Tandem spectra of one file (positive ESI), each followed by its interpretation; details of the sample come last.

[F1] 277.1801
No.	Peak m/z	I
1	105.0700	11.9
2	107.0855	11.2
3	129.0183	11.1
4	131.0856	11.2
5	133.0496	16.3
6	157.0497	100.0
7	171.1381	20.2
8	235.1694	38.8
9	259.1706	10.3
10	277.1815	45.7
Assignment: Tentative composition C17H25O3+. Possibly formed in the source. RT 554 s.

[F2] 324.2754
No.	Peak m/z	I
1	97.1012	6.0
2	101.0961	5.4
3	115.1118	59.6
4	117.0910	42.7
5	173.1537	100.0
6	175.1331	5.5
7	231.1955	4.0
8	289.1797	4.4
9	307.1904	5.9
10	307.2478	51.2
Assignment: Losses from the precursor: NH3 to 307.2478. By mass alone: 117.0910 C6H13O2+, 115.1118 C7H15O+, 101.0961 C6H13O+, 97.1012 C7H13+. No confident formula. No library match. RT 557 s.

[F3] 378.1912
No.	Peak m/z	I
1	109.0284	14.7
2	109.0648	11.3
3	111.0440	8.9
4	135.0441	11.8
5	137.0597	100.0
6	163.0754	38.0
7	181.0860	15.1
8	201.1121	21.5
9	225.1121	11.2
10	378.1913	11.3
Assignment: Tentatively Dibenzo-18-crown-6, c1ccc2c(c1)OCCOCCOc1ccccc1OCCOCCO2 (C20H24O6, [M+NH4]+). Class: Organooxygen compounds. (p = 0.69). RT 557 s.
Structure candidates for C20H24O6 [M+NH4]+, most likely first: 69% Dibenzo-18-crown-6, c1ccc2c(c1)OCCOCCOc1ccccc1OCCOCCO2; 7% c1ccc2c(c1)OCCOCCOCCOc1ccccc1OCCO2; 24% not listed
Peak assignments: 109.0284 C6H5O2+; 109.0648 C7H9O+; 111.0440 C6H7O2+; 135.0441 C8H7O2+; 137.0597 C8H9O2+; 163.0754 C10H11O2+; 181.0860 C10H13O3+; 201.1121 C10H17O4+; 225.1121 C12H17O4+; 378.1913 C20H28NO6+ precursor

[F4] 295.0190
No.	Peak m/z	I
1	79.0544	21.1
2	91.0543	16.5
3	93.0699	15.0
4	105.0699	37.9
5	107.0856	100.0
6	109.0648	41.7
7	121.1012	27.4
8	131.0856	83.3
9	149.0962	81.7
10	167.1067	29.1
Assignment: By mass alone: 93.0699 C7H9+, 91.0543 C7H7+, 79.0544 C6H7+. No confident formula. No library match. RT 557 s.

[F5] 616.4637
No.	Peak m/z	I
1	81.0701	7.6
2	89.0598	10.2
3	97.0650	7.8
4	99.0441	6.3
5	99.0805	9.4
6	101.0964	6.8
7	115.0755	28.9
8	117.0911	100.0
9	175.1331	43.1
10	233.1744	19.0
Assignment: Tentatively PPG (10), CC(O)COC(C)COC(C)COC(C)COC(C)COC(C)COC(C)COC(C)COC(C)COC(C)CO (C30H62O11, [M+NH4]+). (p = 0.67). RT 562 s.
Structure candidates for C30H62O11 [M+NH4]+, most likely first: 67% PPG (10), CC(O)COC(C)COC(C)COC(C)COC(C)COC(C)COC(C)COC(C)COC(C)COC(C)CO; 7% CC(O)COC(C)COC(C)COC(C)COC(C)COCC(C)OCC(C)OCC(C)OCC(C)OCC(C)O; 26% not listed
Peak assignments: 81.0701 C6H9+; 89.0598 C4H9O2+; 97.0650 C6H9O+; 99.0441 C5H7O2+; 99.0805 C6H11O+; 101.0964 C6H13O+; 115.0755 C6H11O2+; 117.0911 C6H13O2+; 175.1331 C9H19O3+; 233.1744 C12H25O4+

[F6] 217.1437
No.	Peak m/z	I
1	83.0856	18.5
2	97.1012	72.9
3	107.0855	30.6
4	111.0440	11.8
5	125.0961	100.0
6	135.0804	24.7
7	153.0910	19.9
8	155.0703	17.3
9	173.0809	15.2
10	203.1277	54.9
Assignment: [M+H]+ of C11H20O4, probably Dimethyl azelate, COC(=O)CCCCCCCC(=O)OC. Class: Fatty Acyls. (p = 0.71). RT 562 s.
Structure candidates for C11H20O4 [M+H]+, most likely first: 71% Dimethyl azelate, COC(=O)CCCCCCCC(=O)OC; 4% 10-Methoxy-10-oxodecanoic acid, COC(=O)CCCCCCCCC(=O)O; 25% not listed
Peak assignments: 83.0856 C6H11+; 97.1012 C7H13+; 107.0855 C8H11+; 111.0440 C6H7O2+; 125.0961 C8H13O+; 135.0804 C9H11O+; 153.0910 C9H13O2+; 155.0703 C8H11O3+; 173.0809 C8H13O4+; 203.1277 C10H19O4+

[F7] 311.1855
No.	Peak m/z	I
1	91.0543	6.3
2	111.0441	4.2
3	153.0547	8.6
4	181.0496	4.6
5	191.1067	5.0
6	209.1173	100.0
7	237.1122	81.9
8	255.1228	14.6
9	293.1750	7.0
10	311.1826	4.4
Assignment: C17H27O5+; most likely C17H26O5 as [M+H]+. No structure assigned. (p = 0.83). RT 563 s.
Peak assignments: 91.0543 C7H7+; 111.0441 C6H7O2+; 153.0547 C8H9O3+; 181.0496 C9H9O4+; 191.1067 C12H15O2+; 209.1173 C12H17O3+; 237.1122 C13H17O4+; 255.1228 C13H19O5+; 293.1750 C17H25O4+; 311.1826 C17H27O5+ precursor

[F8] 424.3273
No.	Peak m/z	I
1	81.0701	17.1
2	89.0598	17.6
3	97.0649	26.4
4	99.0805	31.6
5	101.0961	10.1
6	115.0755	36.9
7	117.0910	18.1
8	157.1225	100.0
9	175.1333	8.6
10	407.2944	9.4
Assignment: [M+NH4]+ of C21H42O7; a weak lead is C=CCOCC(C)OCC(C)OCC(C)OCC(C)OCC(C)OCC(C)O or something close to it. Class: Organooxygen compounds. (p = 0.50). RT 563 s.
Structure candidates for C21H42O7 [M+NH4]+, most likely first: 41% C=CCOCC(C)OCC(C)OCC(C)OCC(C)OCC(C)OCC(C)O; 59% not listed
Peak assignments: 81.0701 C6H9+; 89.0598 C4H9O2+; 97.0649 C6H9O+; 99.0805 C6H11O+; 101.0961 C6H13O+; 115.0755 C6H11O2+; 117.0910 C6H13O2+; 157.1225 C9H17O2+; 175.1333 C9H19O3+

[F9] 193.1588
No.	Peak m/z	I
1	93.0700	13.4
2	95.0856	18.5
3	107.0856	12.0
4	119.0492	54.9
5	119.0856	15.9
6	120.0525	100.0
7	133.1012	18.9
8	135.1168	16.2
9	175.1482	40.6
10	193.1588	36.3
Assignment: The ion is C13H21O+. Possibly formed in the source. (p = 1.00). RT 565 s.
Peak assignments: 93.0700 C7H9+; 95.0856 C7H11+; 107.0856 C8H11+; 119.0856 C9H11+; 133.1012 C10H13+; 135.1168 C10H15+; 175.1482 C13H19+; 193.1588 C13H21O+ precursor

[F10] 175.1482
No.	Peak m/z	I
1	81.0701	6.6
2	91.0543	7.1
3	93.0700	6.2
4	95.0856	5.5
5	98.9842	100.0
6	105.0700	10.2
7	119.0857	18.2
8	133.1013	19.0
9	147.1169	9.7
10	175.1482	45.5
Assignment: The ion is C13H19+. RT 566 s.

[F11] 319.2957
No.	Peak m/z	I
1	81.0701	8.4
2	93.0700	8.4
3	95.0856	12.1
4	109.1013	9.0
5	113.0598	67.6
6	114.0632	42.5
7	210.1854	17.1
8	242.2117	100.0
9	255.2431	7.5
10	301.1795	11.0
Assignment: Tentative composition C17H39N2O3+. Another ion of the same compound would help confirm this. (p = 0.89). RT 567 s.
Peak assignments: 81.0701 C6H9+; 93.0700 C7H9+; 95.0856 C7H11+; 109.1013 C8H13+; 113.0598 C6H9O2+; 242.2117 C14H28NO2+; 255.2431 C15H31N2O+

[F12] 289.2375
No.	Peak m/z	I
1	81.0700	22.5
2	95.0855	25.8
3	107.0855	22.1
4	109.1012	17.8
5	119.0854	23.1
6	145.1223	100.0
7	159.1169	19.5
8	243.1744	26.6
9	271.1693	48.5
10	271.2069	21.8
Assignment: Tentative composition C16H33O4+. A better scan would help confirm this. (p = 0.79). RT 568 s.
Peak assignments: 81.0700 C6H9+; 95.0855 C7H11+; 107.0855 C8H11+; 109.1012 C8H13+; 119.0854 C9H11+; 145.1223 C8H17O2+

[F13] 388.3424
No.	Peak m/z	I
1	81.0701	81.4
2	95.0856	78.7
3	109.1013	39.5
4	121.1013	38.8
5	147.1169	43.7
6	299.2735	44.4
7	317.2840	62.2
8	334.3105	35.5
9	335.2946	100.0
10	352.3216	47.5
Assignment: C22H46NO4+; most likely C22H45NO4 as [M+H]+. No structure assigned. (p = 0.74). RT 569 s.
Peak assignments: 81.0701 C6H9+; 95.0856 C7H11+; 109.1013 C8H13+; 121.1013 C9H13+; 147.1169 C11H15+; 299.2735 C22H35+; 317.2840 C22H37O+; 334.3105 C22H40NO+; 335.2946 C22H39O2+; 352.3216 C22H42NO2+

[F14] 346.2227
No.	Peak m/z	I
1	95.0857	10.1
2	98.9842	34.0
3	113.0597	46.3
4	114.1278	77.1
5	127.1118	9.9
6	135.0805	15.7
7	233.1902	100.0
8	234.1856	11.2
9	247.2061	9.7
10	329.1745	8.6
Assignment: The ion is C17H32NO6+. A better scan would help confirm this. (p = 0.95). RT 570 s.
Peak assignments: 95.0857 C7H11+; 113.0597 C6H9O2+; 127.1118 C8H15O+; 135.0805 C9H11O+; 233.1902 C16H25O+; 234.1856 C15H24NO+

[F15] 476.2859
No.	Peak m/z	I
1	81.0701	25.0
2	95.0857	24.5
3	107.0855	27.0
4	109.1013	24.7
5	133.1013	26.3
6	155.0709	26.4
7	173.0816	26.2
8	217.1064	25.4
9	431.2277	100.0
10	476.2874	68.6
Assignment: Tentative composition C23H42NO9+. (p = 0.82). RT 571 s.
Peak assignments: 81.0701 C6H9+; 95.0857 C7H11+; 107.0855 C8H11+; 109.1013 C8H13+; 133.1013 C10H13+; 155.0709 C8H11O3+; 173.0816 C8H13O4+; 217.1064 C10H17O5+; 431.2277 C21H35O9+; 476.2874 C23H42NO9+ precursor

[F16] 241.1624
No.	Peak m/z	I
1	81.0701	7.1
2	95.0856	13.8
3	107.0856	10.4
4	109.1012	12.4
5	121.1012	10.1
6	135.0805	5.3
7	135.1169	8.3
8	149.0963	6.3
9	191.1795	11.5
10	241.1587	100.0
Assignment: Tentative formulas, best first: C14H25OS+ (score 0.72, explains 85%). Assuming C14H25OS+: main product ions: 191.1795 C14H23+, 149.0963 C10H13O+, 135.1169 C10H15+, 135.0805 C9H11O+, 121.1012 C9H13+, 109.1012 C8H13+, 107.0856 C8H11+, 95.0856 C7H11+, 81.0701 C6H9+. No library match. RT 573 s.

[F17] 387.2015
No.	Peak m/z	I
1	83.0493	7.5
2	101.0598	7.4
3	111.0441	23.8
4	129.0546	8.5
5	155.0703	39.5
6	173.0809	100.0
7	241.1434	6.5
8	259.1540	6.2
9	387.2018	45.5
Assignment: Tentative composition C19H31O8+. Class: Carboxylic acids and derivatives. (p = 0.86). RT 576 s.
Peak assignments: 83.0493 C5H7O+; 101.0598 C5H9O2+; 111.0441 C6H7O2+; 129.0546 C6H9O3+; 155.0703 C8H11O3+; 173.0809 C8H13O4+; 241.1434 C13H21O4+; 259.1540 C13H23O5+; 387.2018 C19H31O8+ precursor

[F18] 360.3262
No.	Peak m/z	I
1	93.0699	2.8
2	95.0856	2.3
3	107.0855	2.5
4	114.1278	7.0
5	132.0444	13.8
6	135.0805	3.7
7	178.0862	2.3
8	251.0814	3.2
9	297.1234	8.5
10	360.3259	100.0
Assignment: Tentative composition C24H42NO+. (p = 0.83). RT 577 s.
Peak assignments: 93.0699 C7H9+; 95.0856 C7H11+; 107.0855 C8H11+; 114.1278 C7H16N+; 135.0805 C9H11O+; 360.3259 C24H42NO+ precursor

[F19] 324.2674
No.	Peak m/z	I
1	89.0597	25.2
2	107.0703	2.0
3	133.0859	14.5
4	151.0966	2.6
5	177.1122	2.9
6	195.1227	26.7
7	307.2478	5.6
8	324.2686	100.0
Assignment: By mass alone: 107.0703 C4H11O3+, 89.0597 C4H9O2+. No confident formula. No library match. RT 579 s.

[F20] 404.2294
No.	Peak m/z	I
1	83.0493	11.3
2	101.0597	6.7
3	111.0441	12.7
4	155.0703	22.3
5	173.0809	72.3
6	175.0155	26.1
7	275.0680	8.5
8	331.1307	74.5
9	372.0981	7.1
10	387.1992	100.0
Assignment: Tentative composition C19H34NO8+. A better scan would help confirm this. RT 579 s.

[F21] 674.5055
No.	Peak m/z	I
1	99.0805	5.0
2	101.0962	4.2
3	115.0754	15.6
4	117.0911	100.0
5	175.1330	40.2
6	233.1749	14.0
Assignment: [M+NH4]+ of C33H68O12, probably PPG (11), CC(O)COC(C)COC(C)COC(C)COC(C)COC(C)COC(C)COC(C)COC(C)COC(C)COC(C)CO. Class: Organooxygen compounds. (p = 0.71). RT 580 s.
Structure candidates for C33H68O12 [M+NH4]+, most likely first: 71% PPG (11), CC(O)COC(C)COC(C)COC(C)COC(C)COC(C)COC(C)COC(C)COC(C)COC(C)COC(C)CO; 29% not listed
Peak assignments: 99.0805 C6H11O+; 101.0962 C6H13O+; 115.0754 C6H11O2+; 117.0911 C6H13O2+; 175.1330 C9H19O3+; 233.1749 C12H25O4+

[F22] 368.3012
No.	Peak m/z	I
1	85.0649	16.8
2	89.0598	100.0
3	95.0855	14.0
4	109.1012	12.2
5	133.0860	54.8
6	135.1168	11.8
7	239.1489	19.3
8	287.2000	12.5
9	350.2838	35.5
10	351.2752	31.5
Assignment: [M+NH4]+ of C18H38O6; a weak lead is 3,6,9,12,15-Pentaoxatricosan-1-ol, CCCCCCCCOCCOCCOCCOCCOCCO or something close to it. Class: Organooxygen compounds. (p = 0.50). RT 583 s.
Structure candidates for C18H38O6 [M+NH4]+, most likely first: 37% 3,6,9,12,15-Pentaoxatricosan-1-ol, CCCCCCCCOCCOCCOCCOCCOCCO; 3% CCC(C)CCCCOCCOCCOCCOCCOCCO; 60% not listed
Peak assignments: 85.0649 C5H9O+; 89.0598 C4H9O2+; 95.0855 C7H11+; 109.1012 C8H13+; 133.0860 C6H13O3+; 135.1168 C10H15+; 239.1489 C10H23O6+; 351.2752 C18H39O6+

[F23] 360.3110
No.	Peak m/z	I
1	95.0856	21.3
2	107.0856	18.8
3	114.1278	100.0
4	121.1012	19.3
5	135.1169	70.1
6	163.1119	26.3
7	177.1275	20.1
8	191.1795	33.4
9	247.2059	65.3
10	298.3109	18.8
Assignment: Tentative composition C20H42NO4+. A better scan would help confirm this. (p = 0.80). RT 585 s.
Peak assignments: 95.0856 C7H11+; 107.0856 C8H11+; 121.1012 C9H13+; 135.1169 C10H15+; 163.1119 C11H15O+; 177.1275 C12H17O+; 191.1795 C14H23+; 247.2059 C17H27O+; 298.3109 C19H40NO+

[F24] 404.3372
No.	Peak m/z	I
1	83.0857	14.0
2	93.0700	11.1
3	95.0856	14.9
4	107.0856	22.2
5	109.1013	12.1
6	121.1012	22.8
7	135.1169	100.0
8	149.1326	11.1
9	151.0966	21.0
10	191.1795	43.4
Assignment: Tentative formulas, best first: C22H46NO5+ (score 0.77, explains 90%). The first would be C22H42O5 as [M+NH4]+. Assuming C22H46NO5+: assigned ions: 191.1795 C14H23+, 151.0966 C6H15O4+, 149.1326 C11H17+, 135.1169 C10H15+, 121.1012 C9H13+, 109.1013 C8H13+, 107.0856 C8H11+, 95.0856 C7H11+, 93.0700 C7H9+, 83.0857 C6H11+. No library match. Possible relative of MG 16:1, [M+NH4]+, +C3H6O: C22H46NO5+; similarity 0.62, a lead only. RT 588 s.

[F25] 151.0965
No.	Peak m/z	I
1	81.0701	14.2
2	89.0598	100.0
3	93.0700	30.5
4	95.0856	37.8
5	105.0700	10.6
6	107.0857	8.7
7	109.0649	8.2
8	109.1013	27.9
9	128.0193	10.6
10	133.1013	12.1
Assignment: Tentatively Triethylene glycol, OCCOCCOCCO (C6H14O4, [M+H]+). RT 588 s.

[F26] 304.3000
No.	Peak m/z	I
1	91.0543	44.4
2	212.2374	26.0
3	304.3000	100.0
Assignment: Benzododecinium, CCCCCCCCCCCC[N+](C)(C)Cc1ccccc1 or a close isomer (C21H38N, [M]+). Class: Benzene and substituted derivatives. (p = 0.97). RT 589 s.
Structure candidates for C21H38N [M]+, most likely first: 97% Benzododecinium, CCCCCCCCCCCC[N+](C)(C)Cc1ccccc1; 3% not listed
Peak assignments: 91.0543 C7H7+; 212.2374 C14H30N+; 304.3000 C21H38N+ precursor

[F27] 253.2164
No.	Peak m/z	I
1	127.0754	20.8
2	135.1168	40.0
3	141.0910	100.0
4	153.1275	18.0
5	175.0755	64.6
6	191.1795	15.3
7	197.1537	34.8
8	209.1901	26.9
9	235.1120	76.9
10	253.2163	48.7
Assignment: Tentative composition C16H29O2+. (p = 0.75). RT 591 s.
Peak assignments: 127.0754 C7H11O2+; 135.1168 C10H15+; 141.0910 C8H13O2+; 153.1275 C10H17O+; 191.1795 C14H23+; 197.1537 C12H21O2+; 209.1901 C14H25O+; 253.2163 C16H29O2+ precursor

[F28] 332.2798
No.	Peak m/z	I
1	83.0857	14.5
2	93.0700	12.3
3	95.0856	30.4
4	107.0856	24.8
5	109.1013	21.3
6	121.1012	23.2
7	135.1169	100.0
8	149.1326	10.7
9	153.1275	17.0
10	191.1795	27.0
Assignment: C18H38NO4+; most likely C18H34O4 as [M+NH4]+. No structure assigned. (p = 0.89). RT 592 s.
Structure candidates for C18H34O4 [M+NH4]+, most likely first: 29% CC(C)CC(C)(C#CC(C)(CC(C)C)OCCO)OCCO; 71% not listed
Peak assignments: 83.0857 C6H11+; 93.0700 C7H9+; 95.0856 C7H11+; 107.0856 C8H11+; 109.1013 C8H13+; 121.1012 C9H13+; 135.1169 C10H15+; 149.1326 C11H17+; 153.1275 C10H17O+

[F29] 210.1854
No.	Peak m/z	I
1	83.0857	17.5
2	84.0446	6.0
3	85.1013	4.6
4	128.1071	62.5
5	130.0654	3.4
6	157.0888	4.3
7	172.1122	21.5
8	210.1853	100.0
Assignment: C13H24NO+; most likely C13H23NO as [M+H]+. No structure assigned. (p = 0.86). RT 593 s.
Peak assignments: 83.0857 C6H11+; 84.0446 C4H6NO+; 85.1013 C6H13+; 128.1071 C7H14NO+; 210.1853 C13H24NO+ precursor

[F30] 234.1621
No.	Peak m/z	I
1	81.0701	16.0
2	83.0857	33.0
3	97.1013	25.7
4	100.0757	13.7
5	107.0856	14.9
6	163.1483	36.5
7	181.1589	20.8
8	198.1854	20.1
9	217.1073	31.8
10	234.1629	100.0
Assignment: Tentative composition C12H25ClNO+. (p = 0.79). RT 593 s.
Peak assignments: 81.0701 C6H9+; 83.0857 C6H11+; 97.1013 C7H13+; 100.0757 C5H10NO+; 107.0856 C8H11+; 198.1854 C12H24NO+; 234.1629 C12H25ClNO+ precursor

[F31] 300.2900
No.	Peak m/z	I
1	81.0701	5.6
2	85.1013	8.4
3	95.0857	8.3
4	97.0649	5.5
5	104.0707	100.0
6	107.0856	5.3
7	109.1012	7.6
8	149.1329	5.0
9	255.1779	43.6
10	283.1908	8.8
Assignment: By mass alone: 104.0707 C4H10NO2+, 97.0649 C6H9O+, 95.0857 C7H11+, 85.1013 C6H13+, 81.0701 C6H9+. No confident formula. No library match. RT 593 s.

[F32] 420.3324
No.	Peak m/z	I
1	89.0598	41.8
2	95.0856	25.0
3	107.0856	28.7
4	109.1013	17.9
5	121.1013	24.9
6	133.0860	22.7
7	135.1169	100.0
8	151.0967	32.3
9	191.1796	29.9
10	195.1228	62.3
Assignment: C22H46NO6+; most likely C22H42O6 as [M+NH4]+. No structure assigned. (p = 0.90). RT 594 s.
Peak assignments: 95.0856 C7H11+; 107.0856 C8H11+; 109.1013 C8H13+; 121.1013 C9H13+; 135.1169 C10H15+; 151.0967 C6H15O4+; 191.1796 C14H23+; 195.1228 C8H19O5+

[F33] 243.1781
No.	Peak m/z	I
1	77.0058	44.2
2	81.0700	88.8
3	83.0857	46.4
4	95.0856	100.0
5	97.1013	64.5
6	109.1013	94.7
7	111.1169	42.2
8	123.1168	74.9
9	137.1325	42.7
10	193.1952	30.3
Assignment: Tentative formulas, best first: C14H27OS+ (score 0.89, explains 94%). Assuming C14H27OS+: fragments: 193.1952 C14H25+, 137.1325 C10H17+, 123.1168 C9H15+, 111.1169 C8H15+, 109.1013 C8H13+, 97.1013 C7H13+, 95.0856 C7H11+, 83.0857 C6H11+, 81.0700 C6H9+, 77.0058 C2H5OS+. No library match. RT 596 s.

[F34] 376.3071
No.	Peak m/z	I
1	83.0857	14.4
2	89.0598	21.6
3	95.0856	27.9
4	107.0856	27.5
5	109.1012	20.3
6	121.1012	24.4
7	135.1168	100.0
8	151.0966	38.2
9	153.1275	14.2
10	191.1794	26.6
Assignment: By mass alone: 153.1275 C10H17O+, 151.0966 C6H15O4+, 135.1168 C10H15+, 121.1012 C9H13+, 109.1012 C8H13+, 107.0856 C8H11+, 95.0856 C7H11+, 89.0598 C4H9O2+, 83.0857 C6H11+. Tentative formulas, best first: C20H42NO5+ (score 0.31, explains 97%). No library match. RT 597 s.

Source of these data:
Source given for the study: environmental samples
Acquired on: Q Exactive
Study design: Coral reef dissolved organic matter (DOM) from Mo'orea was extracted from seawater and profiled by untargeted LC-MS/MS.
Method: Q Exactive LC-MS/MS, PPL extract
Material: seawater DOM (PPL extract)
Setting: coral reef, Mo'orea
Project: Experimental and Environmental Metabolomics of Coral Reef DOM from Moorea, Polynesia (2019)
